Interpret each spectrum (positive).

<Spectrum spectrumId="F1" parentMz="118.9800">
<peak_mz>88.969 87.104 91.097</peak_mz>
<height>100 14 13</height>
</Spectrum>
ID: Reads as inorganic or metal-containing ion. A better scan would help confirm this. RT 582 s.

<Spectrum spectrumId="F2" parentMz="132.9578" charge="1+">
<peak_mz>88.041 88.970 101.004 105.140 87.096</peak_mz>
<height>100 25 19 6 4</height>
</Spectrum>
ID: Reads as inorganic or metal-containing ion. A better scan would help confirm this. RT 581 s.

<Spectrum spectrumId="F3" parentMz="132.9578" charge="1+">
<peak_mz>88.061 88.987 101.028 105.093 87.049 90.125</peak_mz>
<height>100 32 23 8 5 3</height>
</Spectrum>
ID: Reads as inorganic or metal-containing ion. A better scan would help confirm this. RT 584 s.

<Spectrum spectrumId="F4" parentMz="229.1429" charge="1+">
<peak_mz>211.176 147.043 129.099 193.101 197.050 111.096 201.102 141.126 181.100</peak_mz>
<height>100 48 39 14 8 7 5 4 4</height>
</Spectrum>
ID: Best ion formula, uncertain: C12H21O4+. A better scan would help confirm this. Much of the strong signal is not assigned to this ion. RT 584 s.

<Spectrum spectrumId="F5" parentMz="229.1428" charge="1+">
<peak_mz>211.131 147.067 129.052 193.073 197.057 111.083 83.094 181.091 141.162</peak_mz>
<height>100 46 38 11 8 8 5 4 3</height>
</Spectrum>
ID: Best ion formula, uncertain: C12H21O4+. A better scan would help confirm this. RT 583 s.

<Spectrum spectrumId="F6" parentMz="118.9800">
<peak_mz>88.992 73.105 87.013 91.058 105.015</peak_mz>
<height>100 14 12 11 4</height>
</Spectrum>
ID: Reads as inorganic or metal-containing ion. A better scan would help confirm this. RT 582 s.

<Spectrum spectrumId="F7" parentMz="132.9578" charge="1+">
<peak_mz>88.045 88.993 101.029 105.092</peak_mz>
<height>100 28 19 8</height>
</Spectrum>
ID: Reads as inorganic or metal-containing ion. A better scan would help confirm this. RT 583 s.

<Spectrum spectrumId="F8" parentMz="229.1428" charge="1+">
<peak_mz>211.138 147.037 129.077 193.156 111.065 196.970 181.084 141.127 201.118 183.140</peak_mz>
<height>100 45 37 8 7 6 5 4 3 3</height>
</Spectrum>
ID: Best ion formula, uncertain: C12H21O4+. A better scan would help confirm this. Much of the strong signal is not assigned to this ion. RT 582 s.

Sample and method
Source: Homo sapiens
MS platform: LTQ Orbitrap Velos (Thermo Scientific)
Sample metadata: material: maternal plasma
Dataset: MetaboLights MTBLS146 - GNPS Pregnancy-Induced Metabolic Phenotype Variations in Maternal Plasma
Keywords: Homo sapiens
Accession: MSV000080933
